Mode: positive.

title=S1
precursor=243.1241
m=88.929;h=113
m=109.103;h=123
m=119.086;h=326 = C9H11+
m=133.102;h=135 = C10H13+
m=135.079;h=132
m=137.097;h=223 = C9H13O+
m=161.098;h=190
m=165.091;h=161 = C10H13O2+ (C2H6O3 lost)
m=166.093;h=129
m=179.107;h=1000 = C11H15O2+ (CH2O2 + H2O lost)
m=189.095;h=181
m=197.119;h=100
m=207.099;h=297
m=225.114;h=203
Annotation: Tentative composition C12H19O5+. This ion alone may not settle the call. Eluted at 149 s.

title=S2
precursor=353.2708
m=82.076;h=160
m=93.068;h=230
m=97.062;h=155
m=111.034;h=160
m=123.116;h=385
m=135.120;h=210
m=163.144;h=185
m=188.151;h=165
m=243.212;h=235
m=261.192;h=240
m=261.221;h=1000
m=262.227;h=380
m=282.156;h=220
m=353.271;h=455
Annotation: The ion is C21H37O4+. A better scan would help confirm this. Some main peaks are unassigned, so the spectrum may be mixed. Eluted at 330 s.

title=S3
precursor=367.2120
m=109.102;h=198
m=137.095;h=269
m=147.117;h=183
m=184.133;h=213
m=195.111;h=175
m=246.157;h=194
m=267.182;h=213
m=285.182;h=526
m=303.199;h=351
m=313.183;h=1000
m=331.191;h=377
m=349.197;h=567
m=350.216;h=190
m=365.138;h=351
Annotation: Losses from the precursor: 2 H2O to 331.191. Low-mass fragments fit 147.117 C11H15+. Eluted at 165 s.
